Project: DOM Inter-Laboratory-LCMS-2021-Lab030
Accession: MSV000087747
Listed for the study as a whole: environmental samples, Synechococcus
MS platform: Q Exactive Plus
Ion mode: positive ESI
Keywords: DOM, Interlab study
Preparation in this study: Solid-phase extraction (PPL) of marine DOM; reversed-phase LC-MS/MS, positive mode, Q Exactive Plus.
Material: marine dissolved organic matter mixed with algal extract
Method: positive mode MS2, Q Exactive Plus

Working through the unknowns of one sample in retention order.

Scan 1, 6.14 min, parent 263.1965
strong (>30%): 263.1954 [precursor] 207.1342 [C9H15N6+]
medium (5-30%): 203.1053 125.0815 [C5H9N4+] 124.0751 109.0278
weak (<5%): 246.1839 245.1488 245.1122 217.1207 204.1374 203.0690 189.0899 175.1108 161.0952 148.0859 102.0638 101.0604
Identity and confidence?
Ion formula probably C13H23N6+. The call may need more than this one scan. Estimated probability 0.58.

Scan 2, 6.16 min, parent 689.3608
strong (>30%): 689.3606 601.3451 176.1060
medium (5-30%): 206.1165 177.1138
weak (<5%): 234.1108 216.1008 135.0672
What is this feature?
Candidate ion formulas, none certain: C36H53N2O11+, score 0.29.

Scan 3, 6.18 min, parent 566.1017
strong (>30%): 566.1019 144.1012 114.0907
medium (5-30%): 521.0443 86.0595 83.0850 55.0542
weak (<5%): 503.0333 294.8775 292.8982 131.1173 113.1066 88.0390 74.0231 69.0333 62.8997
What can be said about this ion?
Precursor loses C2H7N to 521.0443. Small ions: 144.1012 C7H14NO2+, 114.0907 C6H12NO+, 86.0595 C4H8NO+, 83.0850 C6H11+, 55.0542 C4H7+.

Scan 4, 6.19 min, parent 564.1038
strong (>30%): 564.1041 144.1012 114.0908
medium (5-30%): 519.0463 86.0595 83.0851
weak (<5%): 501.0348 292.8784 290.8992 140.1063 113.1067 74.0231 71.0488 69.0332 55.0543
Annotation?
Small ions: 144.1012 C7H14NO2+, 114.0908 C6H12NO+, 86.0595 C4H8NO+, 83.0851 C6H11+.

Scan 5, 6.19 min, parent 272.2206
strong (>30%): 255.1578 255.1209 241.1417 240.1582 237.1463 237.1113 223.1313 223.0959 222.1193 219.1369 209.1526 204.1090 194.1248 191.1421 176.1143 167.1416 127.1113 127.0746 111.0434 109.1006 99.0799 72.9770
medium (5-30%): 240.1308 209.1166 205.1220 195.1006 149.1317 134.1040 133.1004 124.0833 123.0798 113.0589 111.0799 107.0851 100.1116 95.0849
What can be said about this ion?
Ion formula probably C15H30NO3+. Some main peaks are unassigned, so the spectrum may be mixed.

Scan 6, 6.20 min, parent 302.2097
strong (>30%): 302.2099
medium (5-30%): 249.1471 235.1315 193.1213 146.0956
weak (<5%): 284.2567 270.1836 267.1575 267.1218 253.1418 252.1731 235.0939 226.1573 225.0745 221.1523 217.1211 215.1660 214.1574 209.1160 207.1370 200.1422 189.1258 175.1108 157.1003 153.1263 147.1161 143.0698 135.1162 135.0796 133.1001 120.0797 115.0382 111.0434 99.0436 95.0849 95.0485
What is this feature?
Ion formula probably C19H28NO2+.

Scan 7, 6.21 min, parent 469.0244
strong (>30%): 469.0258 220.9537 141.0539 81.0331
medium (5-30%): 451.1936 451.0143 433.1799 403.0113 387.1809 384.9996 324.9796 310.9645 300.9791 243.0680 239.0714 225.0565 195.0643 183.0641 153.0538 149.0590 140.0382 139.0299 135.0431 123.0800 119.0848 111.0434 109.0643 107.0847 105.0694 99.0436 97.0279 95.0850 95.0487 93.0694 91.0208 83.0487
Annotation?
Precursor loses H2O to 451.0143. Candidate ion formulas, none certain: C19H19O8P2S+, score 0.57. Top candidate: [M+H]+ of C19H18O8P2S. Assuming C19H19O8P2S+: fragments: 451.0143 C19H17O7P2S+, 403.0113 C18H13O7P2+, 239.0714 C12H15O3S+, 225.0565 C11H13O3S+, 195.0643 C10H11O4+, 183.0641 C9H11O4+, 153.0538 C8H9O3+, 149.0590 C9H9O2+, 141.0539 C7H9O3+, 135.0431 C8H7O2+, 123.0800 C8H11O+, 119.0848 C9H11+, 111.0434 C6H7O2+, 109.0643 C7H9O+, 107.0847 C8H11+, 105.0694 C8H9+, 99.0436 C5H7O2+, 97.0279 C5H5O2+, 95.0850 C7H11+, 95.0487 C6H7O+, 93.0694 C7H9+, 91.0208 C3H7OS+, 83.0487 C5H7O+, 81.0331 C5H5O+.

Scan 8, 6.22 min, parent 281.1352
strong (>30%): 281.1344 [precursor]
medium (5-30%): 263.1621 263.1262 249.1100 245.1521 245.1157 235.1303 231.1001 221.1149 217.1211 207.0999 [C12H15O3+] 203.1054 [C13H15O2+] 189.1263 [C13H17O+] 189.0899 [C12H13O2+] 185.0949 [C13H13O+] 175.1106 [C12H15O+] 165.0899 [C10H13O2+] 161.0950 [C11H13O+] 151.0746 [C9H11O2+] 147.1159 [C11H15+] 147.0793 [C10H11O+] 137.0591 [C8H9O2+] 135.0798 [C9H11O+] 133.1005 [C10H13+] 125.0589 [C7H9O2+] 119.0849 [C9H11+] 109.0641 [C7H9O+] 107.0847 [C8H11+] 99.0435 [C5H7O2+] 93.0693 [C7H9+]
weak (<5%): 221.0793 179.1050 [C11H15O2+] 175.0747 [C11H11O2+] 137.0949 [C9H13O+] 121.1007 [C9H13+] 111.0436 [C6H7O2+]
Identity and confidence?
The ion is C13H22NaO5+. Another ion of the same compound would help confirm this. Estimated probability 0.91.

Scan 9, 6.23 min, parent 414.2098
strong (>30%): 397.1879 396.2381 379.1751 365.1589 361.1633 [C20H25O6+] 351.1827 347.1468 [C19H23O6+] 333.1680 [C19H25O5+] 319.1525 [C18H23O5+] 301.1424 [C18H21O4+] 192.9025 190.9050 160.0862
medium (5-30%): 397.1450 379.1353 365.1193 351.2169 351.1412 [C18H23O7+] 337.1634 [C18H25O6+] 329.1367 [C19H21O5+] 319.1155 [C17H19O6+] 315.1573 [C19H23O4+] 287.1628 [C18H23O3+] 287.1266 [C17H19O4+] 255.1370 [C17H19O2+] 217.1211 [C14H17O2+] 215.1659 [C15H21N+•] 165.0903 [C10H13O2+] 161.0956 [C11H13O+] 123.0796 [C8H11O+] 121.1004 [C9H13+] 119.0848 [C9H11+] 109.1006 [C8H13+] 109.0643 [C7H9O+] 97.0642 [C6H9O+] 95.0849 [C7H11+]
What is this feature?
The ion is C20H32NO8+. A better scan would help confirm this. Estimated probability 0.98.

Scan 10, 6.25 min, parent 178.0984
strong (>30%): 178.0983 [precursor] 97.1006 [C7H13+] 83.0850 [C6H11+]
medium (5-30%): 142.1219 [C8H16NO+] 125.0954 107.0850 100.1115 [C6H14N+] 100.0750 [C5H10NO+] 86.0594 [C4H8NO+] 57.0698 [C4H9+] 55.0542 [C4H7+]
weak (<5%): 124.1114 88.0751 84.0803 83.0486 81.0694 [C6H9+] 79.0538 [C6H7+] 72.9543 72.0439 [C3H6NO+] 69.0695 [C5H9+] 69.0331 [C4H5O+] 67.0541 [C5H7+] 58.0650 55.0179 [C3H3O+]
Identity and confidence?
Tentatively 8-chlorooctanamide, NC(=O)CCCCCCCCl (C8H16ClNO, [M+H]+). Likely class: Fatty Acyls. Estimated probability 0.62.
Structure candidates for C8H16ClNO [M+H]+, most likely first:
0.62 8-chlorooctanamide, NC(=O)CCCCCCCCl
0.38 something else

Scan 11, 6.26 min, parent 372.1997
strong (>30%): 321.1681 303.1579 289.1417 [C17H21O4+] 261.1478 [C16H21O3+] 191.1057 [C12H15O2+] 169.0852 [C9H13O3+] 167.0692 [C9H11O3+] 113.0589 [C6H9O2+]
medium (5-30%): 339.1801 339.1452 325.1260 311.1462 [C16H23O6+] 307.1524 [C17H23O5+] 307.1160 293.1365 [C16H21O5+] 279.1216 [C15H19O5+] 247.1317 [C15H19O3+] 243.1363 [C16H19O2+] 209.1156 [C12H17O3+] 155.0692 [C8H11O3+] 153.0903 [C9H13O2+] 153.0538 [C8H9O3+] 149.0950 [C10H13O+] 149.0592 [C9H9O2+] 139.0746 [C8H11O2+] 133.1007 [C10H13+] 125.0954 [C8H13O+] 123.0796 [C8H11O+] 121.1005 [C9H13+] 109.0645 [C7H9O+] 107.0849 [C8H11+] 107.0485 [C7H7O+] 99.0434 [C5H7O2+] 97.0642 [C6H9O+] 95.0849 [C7H11+] 95.0486 [C6H7O+]
What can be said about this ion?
Likely formula C18H26O7 ([M+NH4]+, ion C18H30NO7+). Estimated probability 0.84.

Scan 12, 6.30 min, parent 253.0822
strong (>30%): 253.0821 [precursor] 235.1311 221.1158 217.1216 207.1365 203.1050 193.1212 193.0849 189.1264 179.1055 [C11H15O2+] 175.1107 175.0744 165.0903 [C10H13O2+] 161.1315 161.0951 [C11H13O+] 151.0746 [C9H11O2+] 147.1160 133.1004 [C10H13+] 123.0797 [C8H11O+] 123.0433 [C7H7O2+] 121.1004 [C9H13+] 119.0849 [C9H11+] 115.0747 [C6H11O2+] 109.1006 [C8H13+] 107.0848 [C8H11+] 97.0643 [C6H9O+]
medium (5-30%): 147.0795 [C10H11O+] 137.0593 [C8H9O2+] 135.0798 [C9H11O+] 125.0592 [C7H9O2+] 109.0643 [C7H9O+] 105.0693 [C8H9+] 99.0434 [C5H7O2+] 95.0849 [C7H11+] 93.0694 [C7H9+] 81.0694 [C6H9+]
What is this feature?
Likely formula C11H18O4 ([M+K]+, ion C11H18KO4+). Another ion of the same compound would help confirm this. Estimated probability 0.92.

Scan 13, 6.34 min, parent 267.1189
strong (>30%): 267.1186 [precursor] 139.0746 [C8H11O2+]
medium (5-30%): 249.1466 235.1311 231.1366 221.1519 217.1210 207.1002 [C12H15O3+] 203.1417 193.0851 [C11H13O3+] 189.1264 151.0744 [C9H11O2+] 119.0848 [C9H11+] 111.0797 [C7H11O+]
weak (<5%): 235.0953 207.1358 189.0903 [C12H13O2+] 175.1106 [C12H15O+] 171.1157 165.0901 [C10H13O2+] 161.1313 161.0952 [C11H13O+] 149.1317 [C11H17+] 147.1161 [C11H15+] 147.0799 [C10H11O+] 137.0954 [C9H13O+] 133.1005 [C10H13+] 123.0796 [C8H11O+] 121.1004 [C9H13+] 113.0589 [C6H9O2+] 111.0433 [C6H7O2+] 107.0848 [C8H11+] 97.0643 [C6H9O+] 95.0486 [C6H7O+] 93.0693 [C7H9+] 81.0695 [C6H9+]
Identity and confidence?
Ion formula probably C12H20NaO5+. Estimated probability 0.61.

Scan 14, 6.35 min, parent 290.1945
strong (>30%): 272.1677 258.1096 255.1577 [C14H23O4+] 241.1414 [C13H21O4+] 241.1074 237.1472 [C14H21O3+] 230.1198 223.1326 [C13H19O3+] 223.0962 215.0455 213.1466 [C12H21O3+] 213.1108 [C11H17O4+] 205.1216 [C13H17O2+] 199.0952 195.1373 [C12H19O2+] 195.1009 [C11H15O3+] 181.0852 177.1266 [C12H17O+] 169.1211 [C10H17O2+] 163.0744 153.0903 [C9H13O2+] 151.1111 [C10H15O+] 135.0795 [C9H11O+] 129.0904 [C7H13O2+] 127.0747 [C7H11O2+] 123.1159 [C9H15+] 123.0799 [C8H11O+] 111.0795 [C7H11O+] 111.0437 [C6H7O2+] 109.1005 [C8H13+] 109.0643 [C7H9O+] 107.0849 [C8H11+] 97.0642 [C6H9O+] 93.0693 [C7H9+] 81.0695 [C6H9+] 69.0696 [C5H9+]
Annotation?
Likely formula C14H24O5 ([M+NH4]+, ion C14H28NO5+). Estimated probability 0.83.

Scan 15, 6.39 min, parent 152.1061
strong (>30%): 152.1061 [precursor] 96.0438 [C5H6NO+]
medium (5-30%): 123.0672 110.0595 [C6H8NO+]
weak (<5%): 135.0796 130.0160 129.0195 111.0796 109.1006 109.0517 107.0849 [C8H11+] 107.0485 101.0247 93.0693 [C7H9+] 79.0538 67.0540 [C5H7+]
Identity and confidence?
Likely formula C9H13NO ([M+H]+, ion C9H14NO+). Estimated probability 0.85.

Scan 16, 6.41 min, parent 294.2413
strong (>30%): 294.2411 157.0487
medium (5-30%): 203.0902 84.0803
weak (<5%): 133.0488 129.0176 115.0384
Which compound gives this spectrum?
Small ions: 84.0803 C5H10N+.
